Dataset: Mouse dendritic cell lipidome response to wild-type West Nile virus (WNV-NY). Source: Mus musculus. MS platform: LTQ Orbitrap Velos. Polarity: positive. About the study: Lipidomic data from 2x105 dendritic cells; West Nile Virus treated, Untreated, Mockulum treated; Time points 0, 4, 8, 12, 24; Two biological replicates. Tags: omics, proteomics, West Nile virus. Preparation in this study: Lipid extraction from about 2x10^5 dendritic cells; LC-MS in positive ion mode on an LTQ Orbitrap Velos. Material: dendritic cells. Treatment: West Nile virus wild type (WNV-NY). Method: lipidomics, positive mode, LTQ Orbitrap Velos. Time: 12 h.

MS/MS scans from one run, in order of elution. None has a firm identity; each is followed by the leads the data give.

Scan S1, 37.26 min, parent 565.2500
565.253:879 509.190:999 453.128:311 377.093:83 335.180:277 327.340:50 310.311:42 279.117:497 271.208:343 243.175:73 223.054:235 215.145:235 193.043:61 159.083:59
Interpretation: Best ion formula, uncertain: C29H43O7P2+. Estimated probability 0.58.

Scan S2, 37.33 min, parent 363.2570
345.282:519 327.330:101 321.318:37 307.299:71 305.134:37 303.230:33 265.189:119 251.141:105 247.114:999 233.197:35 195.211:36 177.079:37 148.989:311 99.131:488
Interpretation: Best ion formula, uncertain: C22H35O4+. A better scan would help confirm this. Some main peaks are unassigned, so the spectrum may be mixed.

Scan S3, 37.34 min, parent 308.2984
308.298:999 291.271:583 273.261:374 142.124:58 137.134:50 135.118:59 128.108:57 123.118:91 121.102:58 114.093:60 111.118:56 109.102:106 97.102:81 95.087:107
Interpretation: Likely the lipid FA 20:2 amide (C20H37NO, [M+H]+). Estimated probability 0.88.

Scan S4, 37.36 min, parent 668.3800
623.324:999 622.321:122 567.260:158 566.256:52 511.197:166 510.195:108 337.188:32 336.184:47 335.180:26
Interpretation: Formula candidates: C31H59NO12P+ (score 0.26, explains 97%). Neutral losses: C2H7N to 623.324.

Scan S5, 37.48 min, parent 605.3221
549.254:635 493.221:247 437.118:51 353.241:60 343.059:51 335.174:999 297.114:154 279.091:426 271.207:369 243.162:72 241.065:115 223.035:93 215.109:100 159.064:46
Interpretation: [M+H]+ of C33H50O6P2, probably Bis (2,4-di-tert-butylphenyl) pentaerythritol diphosphite, CC(C)(C)c1ccc(OP2OCC3(CO2)COP(Oc2ccc(C(C)(C)C)cc2C(C)(C)C)OC3)c(C(C)(C)C)c1. A better scan would help confirm this. Estimated probability 0.73.
Candidates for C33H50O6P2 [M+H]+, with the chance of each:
Bis (2,4-di-tert-butylphenyl) pentaerythritol diphosphite, CC(C)(C)c1ccc(OP2OCC3(CO2)COP(Oc2ccc(C(C)(C)C)cc2C(C)(C)C)OC3)c(C(C)(C)C)c1 0.73
not listed 0.27

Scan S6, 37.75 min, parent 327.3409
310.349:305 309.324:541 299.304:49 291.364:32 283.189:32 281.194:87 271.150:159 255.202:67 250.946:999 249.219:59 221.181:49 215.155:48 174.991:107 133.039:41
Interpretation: Ion formula C20H43N2O+; adduct and structure open. A better scan would help confirm this. Some main peaks are unassigned, so the spectrum may be mixed.

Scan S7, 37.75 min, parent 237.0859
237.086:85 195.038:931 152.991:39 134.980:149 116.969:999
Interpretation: Probably not a sample metabolite as such: calcium adduct ion, CaC8H21O3S+. Estimated probability 0.93.

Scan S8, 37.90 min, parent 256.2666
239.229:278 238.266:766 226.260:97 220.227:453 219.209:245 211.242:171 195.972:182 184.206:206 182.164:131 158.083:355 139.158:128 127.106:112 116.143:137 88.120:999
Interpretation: Best ion formula, uncertain: C16H34NO+. A better scan would help confirm this.

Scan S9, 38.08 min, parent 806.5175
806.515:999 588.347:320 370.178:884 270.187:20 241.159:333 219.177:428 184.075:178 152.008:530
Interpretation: Tentatively CC(C)Cc1cc(Cn2c(=O)n(Cc3cc(CC(C)C)c(O)c(C(C)(C)C)c3)c(=O)n(Cc3cc(CC(C)C)c(O)c(C(C)(C)C)c3)c2=O)cc(C(C)(C)C)c1O or a related isomer (C48H69N3O6, [M+Na]+). Class: Benzene and substituted derivatives. Estimated probability 0.51.
Candidates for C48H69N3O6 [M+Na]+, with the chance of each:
Irganox 3114, CC(C)(C)c1cc(Cn2c(=O)n(Cc3cc(C(C)(C)C)c(O)c(C(C)(C)C)c3)c(=O)n(Cc3cc(C(C)(C)C)c(O)c(C(C)(C)C)c3)c2=O)cc(C(C)(C)C)c1O 0.30
CC(C)Cc1cc(Cn2c(=O)n(Cc3cc(CC(C)C)c(O)c(C(C)(C)C)c3)c(=O)n(Cc3cc(CC(C)C)c(O)c(C(C)(C)C)c3)c2=O)cc(C(C)(C)C)c1O 0.03
not listed 0.67

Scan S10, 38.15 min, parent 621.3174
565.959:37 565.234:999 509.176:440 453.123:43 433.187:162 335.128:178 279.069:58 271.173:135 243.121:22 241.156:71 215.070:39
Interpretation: Ion formula C33H51O7P2+; adduct and structure open. A better scan would help confirm this. Some main peaks are unassigned, so the spectrum may be mixed.

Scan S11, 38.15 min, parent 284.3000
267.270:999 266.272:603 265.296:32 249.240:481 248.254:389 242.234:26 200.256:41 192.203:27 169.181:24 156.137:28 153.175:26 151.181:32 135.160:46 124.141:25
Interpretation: Best ion formula, uncertain: C18H38NO+. A better scan would help confirm this. Estimated probability 0.61.

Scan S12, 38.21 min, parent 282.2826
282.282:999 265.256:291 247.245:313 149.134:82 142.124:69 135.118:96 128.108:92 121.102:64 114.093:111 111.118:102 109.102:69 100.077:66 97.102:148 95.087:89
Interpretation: Tentatively the lipid FA 18:1 amide (C18H35NO, [M+H]+). Estimated probability 0.53.

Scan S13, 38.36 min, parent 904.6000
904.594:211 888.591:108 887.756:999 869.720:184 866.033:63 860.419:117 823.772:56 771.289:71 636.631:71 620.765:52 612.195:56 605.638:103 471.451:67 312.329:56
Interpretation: Best ion formula, uncertain: C47H87NO13P+. Some main peaks are unassigned, so the spectrum may be mixed.

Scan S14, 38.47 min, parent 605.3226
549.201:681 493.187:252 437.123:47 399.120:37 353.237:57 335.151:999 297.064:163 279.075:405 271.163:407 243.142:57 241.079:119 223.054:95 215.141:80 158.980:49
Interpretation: Ion formula C33H51O6P2+; adduct and structure open. A better scan would help confirm this.

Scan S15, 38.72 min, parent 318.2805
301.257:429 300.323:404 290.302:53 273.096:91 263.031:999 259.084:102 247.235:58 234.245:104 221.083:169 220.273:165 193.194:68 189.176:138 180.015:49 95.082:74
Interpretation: Ion formula C19H37NNaO+; adduct and structure open. This ion alone may not settle the call. Some main peaks are unassigned, so the spectrum may be mixed.
